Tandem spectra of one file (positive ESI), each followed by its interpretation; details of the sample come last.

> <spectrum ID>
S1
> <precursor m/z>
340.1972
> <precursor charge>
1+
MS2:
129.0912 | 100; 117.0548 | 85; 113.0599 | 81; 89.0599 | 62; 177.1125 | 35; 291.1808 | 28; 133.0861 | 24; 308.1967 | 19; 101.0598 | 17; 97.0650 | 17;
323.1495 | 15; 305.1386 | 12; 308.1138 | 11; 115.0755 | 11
Ion C14H30NO8+, likely [M+NH4]+ of C14H26O8; structure open. Confidence 0.82. It comes off at 353 s.
Peaks:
- m/z 177.1125 C8H17O4+ loss of C6H13NO4
- m/z 133.0861 C6H13O3+
- m/z 129.0912 C7H13O2+
- m/z 117.0548 C5H9O3+
- m/z 115.0755 C6H11O2+
- m/z 113.0599 C6H9O2+
- m/z 101.0598 C5H9O2+
- m/z 97.0650 C6H9O+
- m/z 89.0599 C4H9O2+

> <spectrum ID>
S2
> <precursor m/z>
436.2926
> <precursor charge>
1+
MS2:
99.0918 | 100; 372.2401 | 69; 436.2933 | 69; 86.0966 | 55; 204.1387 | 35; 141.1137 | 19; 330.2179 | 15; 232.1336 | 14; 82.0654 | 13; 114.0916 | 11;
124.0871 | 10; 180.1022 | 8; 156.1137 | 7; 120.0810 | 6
Ranked ion formulas (unconfirmed): C22H38N5O4+ (score 0.55, explains 93%). If right, neutral C22H37N5O4, [M+H]+. Under C22H38N5O4+: assigned ions: 372.2401 C20H30N5O2+, 330.2179 C19H28N3O2+, 232.1336 C14H18NO2+, 204.1387 C13H18NO+, 180.1022 C10H14NO2+, 156.1137 C7H14N3O+, 141.1137 C6H13N4+, 124.0871 C6H10N3+, 120.0810 C8H10N+, 114.0916 C6H12NO+, 99.0918 C5H11N2+, 86.0966 C5H12N+, 82.0654 C5H8N+. It comes off at 355 s.

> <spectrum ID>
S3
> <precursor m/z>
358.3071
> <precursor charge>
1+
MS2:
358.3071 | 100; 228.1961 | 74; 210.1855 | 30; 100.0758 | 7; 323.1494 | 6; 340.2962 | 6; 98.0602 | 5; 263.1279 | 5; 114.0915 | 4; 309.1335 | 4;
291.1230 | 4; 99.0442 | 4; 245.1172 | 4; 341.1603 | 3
Best ion formula, uncertain: C19H40N3O3+. Confidence 0.52. It comes off at 356 s.
Peaks:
- m/z 358.3071 C19H40N3O3+ precursor
- m/z 340.2962 C19H38N3O2+ loss of H2O
- m/z 228.1961 C13H26NO2+ loss of C6H14N2O
- m/z 210.1855 C13H24NO+ loss of C6H16N2O2
- m/z 114.0915 C6H12NO+
- m/z 100.0758 C5H10NO+
- m/z 99.0442 C5H7O2+
- m/z 98.0602 C5H8NO+

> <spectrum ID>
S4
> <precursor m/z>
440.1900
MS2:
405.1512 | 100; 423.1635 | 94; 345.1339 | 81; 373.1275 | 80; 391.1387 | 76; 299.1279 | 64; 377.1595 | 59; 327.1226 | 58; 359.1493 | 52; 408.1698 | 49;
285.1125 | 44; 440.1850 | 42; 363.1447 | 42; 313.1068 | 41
Ion C21H30NO9+, likely [M+NH4]+ of C21H26O9; structure open. Confidence 0.95. It comes off at 359 s.
Peaks:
- m/z 391.1387 C20H23O8+ loss of CH7NO
- m/z 377.1595 C20H25O7+ loss of CH5NO2
- m/z 363.1447 C19H23O7+ loss of C2H7NO2
- m/z 359.1493 C20H23O6+ loss of CH7NO3
- m/z 345.1339 C19H21O6+ loss of C2H9NO3
- m/z 327.1226 C19H19O5+ loss of C2H11NO4
- m/z 313.1068 C18H17O5+ loss of C3H13NO4
- m/z 299.1279 C18H19O4+ loss of C3H11NO5

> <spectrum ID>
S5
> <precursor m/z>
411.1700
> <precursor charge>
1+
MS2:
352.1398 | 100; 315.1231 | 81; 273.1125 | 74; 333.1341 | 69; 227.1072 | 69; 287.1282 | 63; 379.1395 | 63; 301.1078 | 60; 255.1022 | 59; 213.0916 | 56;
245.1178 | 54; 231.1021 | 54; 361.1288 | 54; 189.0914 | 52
Reads as calcium adduct ion (CaC16H34NO6Cl+). Confidence 0.64. It comes off at 360 s.

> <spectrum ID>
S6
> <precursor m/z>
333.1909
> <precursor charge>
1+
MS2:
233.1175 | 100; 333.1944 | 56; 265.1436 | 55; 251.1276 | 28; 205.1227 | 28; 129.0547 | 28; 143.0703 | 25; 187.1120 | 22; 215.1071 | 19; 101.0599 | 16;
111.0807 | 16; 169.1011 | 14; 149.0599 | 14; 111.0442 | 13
Ranked ion formulas (unconfirmed): C16H29O7+ (score 0.83, explains 97%). If right, neutral C16H28O7, [M+H]+. Under C16H29O7+: assigned ions: 265.1436 C15H21O4+, 251.1276 C14H19O4+, 233.1175 C14H17O3+, 215.1071 C14H15O2+, 205.1227 C13H17O2+, 187.1120 C13H15O+, 169.1011 C13H13+, 149.0599 C9H9O2+, 143.0703 C7H11O3+, 129.0547 C6H9O3+, 111.0807 C7H11O+, 111.0442 C6H7O2+, 101.0599 C5H9O2+. It comes off at 361 s.

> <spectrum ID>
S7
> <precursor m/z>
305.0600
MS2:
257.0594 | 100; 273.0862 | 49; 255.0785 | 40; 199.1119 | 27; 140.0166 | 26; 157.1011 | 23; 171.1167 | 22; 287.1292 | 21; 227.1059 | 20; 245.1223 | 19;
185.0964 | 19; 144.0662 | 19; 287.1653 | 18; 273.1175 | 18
Small ions: 157.1011 C12H13+. It comes off at 361 s.

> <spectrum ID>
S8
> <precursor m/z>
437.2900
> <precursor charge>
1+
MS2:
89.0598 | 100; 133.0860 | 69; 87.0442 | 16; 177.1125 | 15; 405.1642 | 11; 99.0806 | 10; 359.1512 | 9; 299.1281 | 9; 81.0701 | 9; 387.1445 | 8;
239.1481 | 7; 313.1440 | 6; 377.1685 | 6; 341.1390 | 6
Best ion formula, uncertain: C25H41O6+. Confidence 0.66. It comes off at 363 s.
Peaks:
- m/z 99.0806 C6H11O+
- m/z 87.0442 C4H7O2+
- m/z 81.0701 C6H9+

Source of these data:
Source given for the study: environmental samples
Acquired on: Q Exactive
Preparation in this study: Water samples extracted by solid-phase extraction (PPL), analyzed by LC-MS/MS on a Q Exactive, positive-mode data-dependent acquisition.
Setting: coral reef, Moorea
Material: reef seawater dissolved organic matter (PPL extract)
Extract: solid-phase extraction (PPL)
Title: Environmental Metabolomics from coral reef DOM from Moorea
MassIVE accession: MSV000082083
